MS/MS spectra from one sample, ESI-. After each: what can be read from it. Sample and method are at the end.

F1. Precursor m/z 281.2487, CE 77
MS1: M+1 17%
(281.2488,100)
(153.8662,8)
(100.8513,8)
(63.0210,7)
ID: The ion is C18H33O2-. Elutes at 957 s.

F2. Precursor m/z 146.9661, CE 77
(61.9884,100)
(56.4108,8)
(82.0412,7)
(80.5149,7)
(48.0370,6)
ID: Likely inorganic or metal-containing ion. A better scan would help confirm this. (p = 0.78). Elutes at 957 s.

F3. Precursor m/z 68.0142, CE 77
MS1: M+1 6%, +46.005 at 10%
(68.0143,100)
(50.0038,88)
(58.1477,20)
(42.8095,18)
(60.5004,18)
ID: Likely formula C3H3NO ([M-H]-, ion C3H2NO-). A better scan would help confirm this. (p = 0.91). Elutes at 957 s.
Peaks:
  50.0038 C3N- loss of H2O
  68.0143 C3H2NO- (precursor)

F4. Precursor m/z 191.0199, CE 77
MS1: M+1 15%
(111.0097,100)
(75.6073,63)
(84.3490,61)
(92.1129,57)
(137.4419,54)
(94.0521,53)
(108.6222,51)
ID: The ion is C6H7O7-. A better scan would help confirm this. Much of the strong signal is not assigned to this ion. Elutes at 957 s.

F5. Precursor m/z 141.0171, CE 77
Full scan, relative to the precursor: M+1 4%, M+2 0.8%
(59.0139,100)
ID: The ion is C4H6NaO4-. Another ion of the same compound would help confirm this. (p = 0.90). Elutes at 957 s.
Peaks:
  59.0139 C2H3O2- loss of C2H3NaO2

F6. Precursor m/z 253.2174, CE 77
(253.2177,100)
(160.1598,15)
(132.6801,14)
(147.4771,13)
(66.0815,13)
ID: The ion is C16H29O2-. A better scan would help confirm this. The spectrum may be mixed. Elutes at 957 s.

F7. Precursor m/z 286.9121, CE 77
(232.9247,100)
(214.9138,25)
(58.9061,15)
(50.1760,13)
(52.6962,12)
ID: Likely inorganic or metal-containing ion. A better scan would help confirm this. (p = 0.78). Elutes at 958 s.

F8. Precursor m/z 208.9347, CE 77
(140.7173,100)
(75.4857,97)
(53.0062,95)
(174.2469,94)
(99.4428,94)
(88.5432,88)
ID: Ion formula probably C5H3Cl2N2OS-. A better scan would help confirm this. Much of the strong signal is not assigned to this ion. Elutes at 958 s.

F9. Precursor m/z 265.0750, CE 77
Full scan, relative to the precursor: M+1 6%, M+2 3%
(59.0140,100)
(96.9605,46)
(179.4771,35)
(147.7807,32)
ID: Likely formula C10H18O6S ([M-H]-, ion C10H17O6S-). A better scan would help confirm this. (p = 0.77). Elutes at 958 s.
Peaks:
  59.0140 C2H3O2-
  96.9605 HO4S- loss of C10H16O2

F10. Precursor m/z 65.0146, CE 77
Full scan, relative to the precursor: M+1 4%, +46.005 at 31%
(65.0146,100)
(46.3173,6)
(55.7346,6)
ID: The ion is C3HN2-. A better scan would help confirm this. Elutes at 958 s.

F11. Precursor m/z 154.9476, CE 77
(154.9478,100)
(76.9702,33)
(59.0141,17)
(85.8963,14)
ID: Likely inorganic or metal-containing ion. (p = 0.80) The spectrum may be mixed. Elutes at 959 s.

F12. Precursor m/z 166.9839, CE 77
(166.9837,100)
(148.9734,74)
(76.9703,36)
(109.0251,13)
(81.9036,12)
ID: Ion formula probably C4H7O3S2-. A better scan would help confirm this. (p = 0.83). Elutes at 959 s.
Peaks:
  76.9703 CHO2S- loss of C3H6OS
  148.9734 C4H5O2S2- loss of H2O
  166.9837 C4H7O3S2- (precursor)

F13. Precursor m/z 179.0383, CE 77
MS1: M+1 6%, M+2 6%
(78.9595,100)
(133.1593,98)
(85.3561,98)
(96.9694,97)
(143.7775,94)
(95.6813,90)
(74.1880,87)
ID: Likely inorganic or metal-containing ion. A better scan would help confirm this. (p = 0.78). Elutes at 959 s.

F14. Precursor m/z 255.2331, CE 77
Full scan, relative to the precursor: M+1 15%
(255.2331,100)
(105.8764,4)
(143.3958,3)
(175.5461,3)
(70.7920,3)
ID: The ion is C16H31O2-. A better scan would help confirm this. Elutes at 960 s.

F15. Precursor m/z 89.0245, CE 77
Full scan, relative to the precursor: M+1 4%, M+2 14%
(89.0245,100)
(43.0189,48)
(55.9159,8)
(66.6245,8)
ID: The ion is C3H5O3-. (p = 1.00). Elutes at 960 s.
Peaks:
  43.0189 C2H3O- loss of CH2O2
  89.0245 C3H5O3- (precursor)

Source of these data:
Sample origin: Escherichia coli
Mass spectrometer: Thermo Orbitrap Exploris 240
Preparation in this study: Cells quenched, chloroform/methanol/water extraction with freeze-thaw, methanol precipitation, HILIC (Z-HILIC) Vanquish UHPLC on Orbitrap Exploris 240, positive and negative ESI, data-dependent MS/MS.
Material: bacterial cell pellet
Treatment: untreated growth control
Time: 2 h
Strain: clinical isolate
Sample: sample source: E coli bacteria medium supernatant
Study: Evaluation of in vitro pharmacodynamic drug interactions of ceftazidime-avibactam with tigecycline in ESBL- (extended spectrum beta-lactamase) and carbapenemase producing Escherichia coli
